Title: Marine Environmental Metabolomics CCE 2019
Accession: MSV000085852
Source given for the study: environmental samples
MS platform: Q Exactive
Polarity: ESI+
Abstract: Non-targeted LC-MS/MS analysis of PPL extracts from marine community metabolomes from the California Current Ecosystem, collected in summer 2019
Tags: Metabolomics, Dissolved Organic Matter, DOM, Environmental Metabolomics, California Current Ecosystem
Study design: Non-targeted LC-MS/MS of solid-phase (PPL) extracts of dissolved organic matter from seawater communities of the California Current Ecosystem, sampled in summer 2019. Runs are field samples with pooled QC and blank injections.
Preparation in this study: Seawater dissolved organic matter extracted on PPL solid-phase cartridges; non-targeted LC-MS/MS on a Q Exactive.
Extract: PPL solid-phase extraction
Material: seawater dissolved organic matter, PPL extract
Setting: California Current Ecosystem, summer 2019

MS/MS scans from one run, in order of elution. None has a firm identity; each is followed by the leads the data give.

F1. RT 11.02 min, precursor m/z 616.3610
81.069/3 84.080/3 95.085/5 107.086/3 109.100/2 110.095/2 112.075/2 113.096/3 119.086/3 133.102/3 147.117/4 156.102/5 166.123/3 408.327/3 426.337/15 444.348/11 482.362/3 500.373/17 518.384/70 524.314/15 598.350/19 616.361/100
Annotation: Ranked ion formulas (unconfirmed): C31H55NO9P+ (81% of fragment height); C33H55KNO7+ (81% of fragment height). If right, neutral C31H54NO9P, [M+H]+. Assuming C31H55NO9P+: fragment formulas: 598.350 C31H53NO8P+, 524.314 C28H47NO6P+, 518.384 C31H52NO5+, 444.348 C28H46NO3+, 156.102 C8H14NO2+, 147.117 C11H15+, 119.086 C9H11+, 113.096 C7H13O+, 107.086 C8H11+, 95.085 C7H11+, 81.069 C6H9+. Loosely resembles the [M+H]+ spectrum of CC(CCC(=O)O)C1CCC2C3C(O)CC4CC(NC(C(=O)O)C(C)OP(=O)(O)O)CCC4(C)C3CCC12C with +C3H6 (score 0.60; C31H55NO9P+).

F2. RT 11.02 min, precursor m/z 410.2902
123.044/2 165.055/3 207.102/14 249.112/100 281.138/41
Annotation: Ion formula probably C23H40NO5+. A better scan would help confirm this. Some main peaks are unassigned, so the spectrum may be mixed.

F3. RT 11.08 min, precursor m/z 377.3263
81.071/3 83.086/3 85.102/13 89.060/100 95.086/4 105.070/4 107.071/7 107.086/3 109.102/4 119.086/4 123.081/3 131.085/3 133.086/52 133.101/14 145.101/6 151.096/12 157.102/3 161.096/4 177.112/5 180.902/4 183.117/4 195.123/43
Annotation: Tentatively 2-[2-[2-(2-tridecoxyethoxy)ethoxy]ethoxy]ethanol, CCCCCCCCCCCCCOCCOCCOCCOCCO or a related isomer (C21H44O5, [M+H]+). Class: Organooxygen compounds.
Candidates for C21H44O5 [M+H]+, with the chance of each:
  2-[2-[2-(2-tridecoxyethoxy)ethoxy]ethoxy]ethanol, CCCCCCCCCCCCCOCCOCCOCCOCCO: 61%
  not listed: 39%
Peak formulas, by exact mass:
  85.102 = C6H13+
  95.086 = C7H11+
  105.070 = C8H9+
  107.071 = C4H11O3+
  119.086 = C9H11+
  151.096 = C6H15O4+
  195.123 = C8H19O5+

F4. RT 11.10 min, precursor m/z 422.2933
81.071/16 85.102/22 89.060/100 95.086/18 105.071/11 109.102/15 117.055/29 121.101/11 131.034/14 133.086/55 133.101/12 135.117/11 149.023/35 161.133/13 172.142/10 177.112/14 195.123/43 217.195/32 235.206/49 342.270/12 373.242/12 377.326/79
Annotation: Likely formula C21H40O5S ([M+NH4]+, ion C21H44NO5S+). A better scan would help confirm this.
Peak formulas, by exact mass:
  81.071 = C6H9+
  85.102 = C6H13+
  95.086 = C7H11+
  105.071 = C8H9+
  109.102 = C8H13+
  117.055 = C5H9O3+
  121.101 = C9H13+
  131.034 = C5H7O4+
  135.117 = C10H15+
  161.133 = C12H17+
  195.123 = C8H19O5+
  217.195 = C16H25+
  373.242 = C20H37O4S+ loss of CH7NO

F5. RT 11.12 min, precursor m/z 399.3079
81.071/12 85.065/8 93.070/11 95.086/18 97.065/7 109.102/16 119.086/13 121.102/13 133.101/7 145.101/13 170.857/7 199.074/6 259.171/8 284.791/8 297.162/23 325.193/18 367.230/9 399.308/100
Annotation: Likely formula C21H44O5 ([M+Na]+, ion C21H44NaO5+). Class: Organooxygen compounds. Another ion of the same compound would help confirm this.
Peak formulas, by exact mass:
  81.071 = C6H9+
  85.065 = C5H9O+
  93.070 = C7H9+
  95.086 = C7H11+
  97.065 = C6H9O+
  109.102 = C8H13+
  119.086 = C9H11+
  121.102 = C9H13+
  399.308 = C21H44NaO5+ (precursor)

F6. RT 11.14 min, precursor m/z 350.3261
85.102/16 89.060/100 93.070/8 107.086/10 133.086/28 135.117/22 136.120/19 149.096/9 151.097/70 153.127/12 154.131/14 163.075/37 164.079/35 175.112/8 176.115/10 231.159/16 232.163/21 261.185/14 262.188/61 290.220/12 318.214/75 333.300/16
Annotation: Likely formula C19H40O4 ([M+NH4]+, ion C19H44NO4+).

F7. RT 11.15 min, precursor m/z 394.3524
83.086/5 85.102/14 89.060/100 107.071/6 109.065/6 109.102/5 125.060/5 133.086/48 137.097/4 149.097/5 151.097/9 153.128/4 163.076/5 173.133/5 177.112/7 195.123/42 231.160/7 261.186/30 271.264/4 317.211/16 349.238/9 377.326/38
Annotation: Likely formula C21H44O5 ([M+NH4]+, ion C21H48NO5+). Class: Organooxygen compounds.
Candidates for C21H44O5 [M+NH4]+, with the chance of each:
  2-[2-[2-(2-tridecoxyethoxy)ethoxy]ethoxy]ethanol, CCCCCCCCCCCCCOCCOCCOCCOCCO: 13%
  2-[2-[2-(2-tridecan-7-yloxyethoxy)ethoxy]ethoxy]ethanol, CCCCCCC(CCCCCC)OCCOCCOCCOCCO: 6%
  CCCCCCCCCCCC(C)OCCOCCOCCOCCO (in silico): 4%
  not listed: 77%
Peak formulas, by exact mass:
  83.086 = C6H11+
  85.102 = C6H13+
  107.071 = C4H11O3+
  109.065 = C7H9O+
  109.102 = C8H13+
  125.060 = C7H9O2+
  137.097 = C9H13O+
  149.097 = C10H13O+
  151.097 = C6H15O4+
  153.128 = C10H17O+
  173.133 = C13H17+
  195.123 = C8H19O5+

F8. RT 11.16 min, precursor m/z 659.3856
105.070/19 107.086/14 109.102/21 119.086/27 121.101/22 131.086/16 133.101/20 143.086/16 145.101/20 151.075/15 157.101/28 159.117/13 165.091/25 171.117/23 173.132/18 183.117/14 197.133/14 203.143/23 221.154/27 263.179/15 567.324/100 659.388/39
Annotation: By mass alone: 173.132 C13H17+, 171.117 C13H15+, 159.117 C12H15+, 157.101 C12H13+, 143.086 C11H11+, 131.086 C10H11+, 121.101 C9H13+, 119.086 C9H11+, 109.102 C8H13+, 107.086 C8H11+, 105.070 C8H9+.

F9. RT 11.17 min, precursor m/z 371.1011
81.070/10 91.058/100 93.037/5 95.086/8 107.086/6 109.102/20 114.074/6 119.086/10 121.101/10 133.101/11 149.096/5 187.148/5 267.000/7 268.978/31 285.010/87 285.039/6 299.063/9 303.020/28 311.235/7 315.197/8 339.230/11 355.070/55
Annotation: By mass alone: 121.101 C9H13+, 119.086 C9H11+, 109.102 C8H13+, 107.086 C8H11+, 95.086 C7H11+, 81.070 C6H9+.

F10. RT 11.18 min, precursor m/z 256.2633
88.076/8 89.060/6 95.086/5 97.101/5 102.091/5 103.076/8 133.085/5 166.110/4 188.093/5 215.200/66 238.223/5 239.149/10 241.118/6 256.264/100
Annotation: Ion formula probably C16H34NO+.

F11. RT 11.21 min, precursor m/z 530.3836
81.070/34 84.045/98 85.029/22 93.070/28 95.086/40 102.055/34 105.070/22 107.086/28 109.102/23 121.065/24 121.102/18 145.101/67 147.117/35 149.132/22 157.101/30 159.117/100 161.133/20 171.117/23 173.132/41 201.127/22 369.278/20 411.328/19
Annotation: Likely formula C32H51NO5 ([M+H]+, ion C32H52NO5+).
Peak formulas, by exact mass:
  81.070 = C6H9+
  84.045 = C4H6NO+
  85.029 = C4H5O2+
  93.070 = C7H9+
  95.086 = C7H11+
  102.055 = C4H8NO2+
  105.070 = C8H9+
  107.086 = C8H11+
  109.102 = C8H13+
  121.065 = C8H9O+
  121.102 = C9H13+
  147.117 = C11H15+
  149.132 = C11H17+
  157.101 = C12H13+
  159.117 = C12H15+
  161.133 = C12H17+
  171.117 = C13H15+
  173.132 = C13H17+
  411.328 = C28H43O2+

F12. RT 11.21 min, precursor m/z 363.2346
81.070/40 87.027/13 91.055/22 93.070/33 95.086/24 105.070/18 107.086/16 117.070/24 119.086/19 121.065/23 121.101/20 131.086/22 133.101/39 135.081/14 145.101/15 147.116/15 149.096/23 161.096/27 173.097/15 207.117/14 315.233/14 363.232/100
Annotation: Precursor loses CH4S to 315.233. Ranked ion formulas (unconfirmed): C22H35O2S+ (88% of fragment height). Assuming C22H35O2S+: peaks explained: 315.233 C21H31O2+, 173.097 C12H13O+, 161.096 C11H13O+, 149.096 C10H13O+, 147.116 C11H15+, 135.081 C9H11O+, 131.086 C10H11+, 121.101 C9H13+, 121.065 C8H9O+, 119.086 C9H11+, 117.070 C9H9+, 107.086 C8H11+, 105.070 C8H9+, 95.086 C7H11+, 93.070 C7H9+, 91.055 C7H7+, 87.027 C4H7S+, 81.070 C6H9+.

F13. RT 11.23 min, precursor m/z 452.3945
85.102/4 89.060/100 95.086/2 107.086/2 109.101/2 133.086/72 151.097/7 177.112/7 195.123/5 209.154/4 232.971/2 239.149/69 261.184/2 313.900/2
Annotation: [M+NH4]+ of C24H50O6; probably CCCCCCCCCCCCCCOCCOCCOCCOCCOCCO or a near isomer. Class: Organooxygen compounds.
Candidates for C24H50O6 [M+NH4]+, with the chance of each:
  CCCCCCCCCCCCCCOCCOCCOCCOCCOCCO: 74%
  not listed: 26%
Peak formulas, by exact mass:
  151.097 = C6H15O4+
  195.123 = C8H19O5+
  209.154 = C13H21O2+
  239.149 = C10H23O6+

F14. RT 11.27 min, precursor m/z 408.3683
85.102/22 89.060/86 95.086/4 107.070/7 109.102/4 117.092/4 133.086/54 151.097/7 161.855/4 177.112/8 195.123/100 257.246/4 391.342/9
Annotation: Tentatively 2-[2-[2-(2-tetradecoxyethoxy)ethoxy]ethoxy]ethanol, CCCCCCCCCCCCCCOCCOCCOCCOCCO or a related isomer (C22H46O5, [M+NH4]+). Class: Organooxygen compounds.
Candidates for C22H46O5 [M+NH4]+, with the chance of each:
  2-[2-[2-(2-tetradecoxyethoxy)ethoxy]ethoxy]ethanol, CCCCCCCCCCCCCCOCCOCCOCCOCCO: 68%
  not listed: 32%
Peak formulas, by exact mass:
  85.102 = C6H13+
  107.070 = C4H11O3+
  151.097 = C6H15O4+
  195.123 = C8H19O5+
  391.342 = C22H47O5+ loss of NH3

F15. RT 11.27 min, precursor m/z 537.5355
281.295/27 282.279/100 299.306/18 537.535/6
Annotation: [M+H]+ of C34H68N2O2; probably N-[2-(hexadecanoylamino)ethyl]hexadecanamide, CCCCCCCCCCCCCCCC(=O)NCCNC(=O)CCCCCCCCCCCCCCC or a near isomer. Class: Fatty Acyls.
Candidates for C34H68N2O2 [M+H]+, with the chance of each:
  N-[2-(hexadecanoylamino)ethyl]hexadecanamide, CCCCCCCCCCCCCCCC(=O)NCCNC(=O)CCCCCCCCCCCCCCC: 73%
  2-hexyl-N-[2-(2-hexyldecanoylamino)ethyl]decanamide, CCCCCCCCC(CCCCCC)C(=O)NCCNC(=O)C(CCCCCC)CCCCCCCC: 4%
  not listed: 23%
Peak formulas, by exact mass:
  281.295 = C18H37N2+
  282.279 = C18H36NO+
  299.306 = C18H39N2O+
  537.535 = C34H69N2O2+ (precursor)

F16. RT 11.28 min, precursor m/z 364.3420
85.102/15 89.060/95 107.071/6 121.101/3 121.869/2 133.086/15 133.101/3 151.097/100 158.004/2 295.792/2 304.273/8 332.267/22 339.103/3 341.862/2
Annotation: Tentatively 2-[2-(2-tetradecoxyethoxy)ethoxy]ethanol, CCCCCCCCCCCCCCOCCOCCOCCO or a related isomer (C20H42O4, [M+NH4]+). Class: Organooxygen compounds.
Candidates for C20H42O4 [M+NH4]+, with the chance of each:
  2-[2-(2-tetradecoxyethoxy)ethoxy]ethanol, CCCCCCCCCCCCCCOCCOCCOCCO: 59%
  not listed: 41%
Peak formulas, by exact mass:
  85.102 = C6H13+
  107.071 = C4H11O3+
  151.097 = C6H15O4+

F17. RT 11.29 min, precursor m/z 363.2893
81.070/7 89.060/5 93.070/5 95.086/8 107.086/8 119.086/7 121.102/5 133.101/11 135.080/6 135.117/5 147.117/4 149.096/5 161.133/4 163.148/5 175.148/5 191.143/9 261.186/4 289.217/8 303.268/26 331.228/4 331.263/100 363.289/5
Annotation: Likely formula C23H38O3 ([M+H]+, ion C23H39O3+).

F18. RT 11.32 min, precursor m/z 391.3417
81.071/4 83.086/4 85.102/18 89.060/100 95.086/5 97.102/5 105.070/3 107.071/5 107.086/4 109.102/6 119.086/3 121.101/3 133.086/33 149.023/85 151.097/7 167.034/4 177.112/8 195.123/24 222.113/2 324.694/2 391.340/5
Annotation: [M+H]+ of C22H46O5; probably 2-[2-[2-(2-tetradecoxyethoxy)ethoxy]ethoxy]ethanol, CCCCCCCCCCCCCCOCCOCCOCCOCCO or a near isomer. Class: Organooxygen compounds.
Candidates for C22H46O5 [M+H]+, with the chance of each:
  2-[2-[2-(2-tetradecoxyethoxy)ethoxy]ethoxy]ethanol, CCCCCCCCCCCCCCOCCOCCOCCOCCO: 70%
  not listed: 30%
Peak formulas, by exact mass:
  81.071 = C6H9+
  85.102 = C6H13+
  95.086 = C7H11+
  97.102 = C7H13+
  107.071 = C4H11O3+
  109.102 = C8H13+
  151.097 = C6H15O4+
  195.123 = C8H19O5+
  391.340 = C22H47O5+ (precursor)

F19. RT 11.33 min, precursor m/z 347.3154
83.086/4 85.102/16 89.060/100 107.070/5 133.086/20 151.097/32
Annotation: [M+H]+ of C20H42O4; probably 2-[2-(2-tetradecoxyethoxy)ethoxy]ethanol, CCCCCCCCCCCCCCOCCOCCOCCO or a near isomer. Class: Organooxygen compounds.
Candidates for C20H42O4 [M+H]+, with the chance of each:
  2-[2-(2-tetradecoxyethoxy)ethoxy]ethanol, CCCCCCCCCCCCCCOCCOCCOCCO: 72%
  not listed: 28%
Peak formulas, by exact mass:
  85.102 = C6H13+
  107.070 = C4H11O3+
  151.097 = C6H15O4+

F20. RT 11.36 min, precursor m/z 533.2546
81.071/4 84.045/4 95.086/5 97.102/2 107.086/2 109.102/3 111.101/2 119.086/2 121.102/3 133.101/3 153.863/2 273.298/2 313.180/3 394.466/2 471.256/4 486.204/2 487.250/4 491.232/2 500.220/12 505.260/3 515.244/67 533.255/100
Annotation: Likely formula C33H32N4O3 ([M+H]+, ion C33H33N4O3+). Class: Tetrapyrroles and derivatives.
Peak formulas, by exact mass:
  81.071 = C6H9+
  84.045 = C4H6NO+
  95.086 = C7H11+
  313.180 = C20H25O3+
  471.256 = C32H31N4+ loss of CH2O3
  487.250 = C32H31N4O+ loss of CH2O2
  505.260 = C32H33N4O2+ loss of CO
  515.244 = C33H31N4O2+ loss of H2O
  533.255 = C33H33N4O3+ (precursor)

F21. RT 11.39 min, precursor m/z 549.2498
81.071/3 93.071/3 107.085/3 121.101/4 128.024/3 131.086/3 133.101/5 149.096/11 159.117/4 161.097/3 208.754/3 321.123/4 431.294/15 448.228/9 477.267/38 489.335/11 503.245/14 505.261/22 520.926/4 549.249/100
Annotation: Likely formula C33H32N4O4 ([M+H]+, ion C33H33N4O4+). Class: Tetrapyrroles and derivatives. A better scan would help confirm this.
Candidates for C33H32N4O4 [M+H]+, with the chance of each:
  C=Cc1c(C)c2cc3nc4c5c6nc(cc7[nH]c(cc1[nH]2)c(C)c7CC)C(C)=C6C(=O)OC5(O)C(=O)CCC4C3C: 15%
  C=Cc1c(C)c2cc3nc(c4c5[nH]c(cc6nc(cc1[nH]2)C(C)=C6CC)c(C)c5C(=O)OC4=O)C(CCC=O)C3C (in silico): 6%
  not listed: 79%
Peak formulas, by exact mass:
  81.071 = C6H9+
  93.071 = C7H9+
  107.085 = C8H11+
  121.101 = C9H13+
  131.086 = C10H11+
  149.096 = C10H13O+
  159.117 = C12H15+
  161.097 = C11H13O+
  448.228 = C31H30NO2+
  477.267 = C31H33N4O+ loss of C2O3
  503.245 = C32H31N4O2+ loss of CH2O2
  505.261 = C32H33N4O2+ loss of CO2
  549.249 = C33H33N4O4+ (precursor)

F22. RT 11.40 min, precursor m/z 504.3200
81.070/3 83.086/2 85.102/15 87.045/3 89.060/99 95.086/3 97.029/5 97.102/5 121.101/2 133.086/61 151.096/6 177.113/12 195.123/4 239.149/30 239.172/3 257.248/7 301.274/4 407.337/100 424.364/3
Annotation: [M+NH4]+ of C22H46O9S; probably C12-alkyl-5-ethoxy-sulfate, CCCCCCCCCCCCOCCOCCOCCOCCOCCOS(=O)(=O)O or a near isomer.
Candidates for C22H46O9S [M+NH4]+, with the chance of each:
  C12-alkyl-5-ethoxy-sulfate, CCCCCCCCCCCCOCCOCCOCCOCCOCCOS(=O)(=O)O: 74%
  not listed: 26%
Peak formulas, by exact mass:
  85.102 = C6H13+
  89.060 = C4H9O2+
  97.029 = C5H5O2+
  97.102 = C7H13+
  151.096 = C6H15O4+
  177.113 = C8H17O4+
  239.149 = C10H23O6+
  257.248 = C16H33O2+
  407.337 = C22H47O6+ loss of H3NO3S
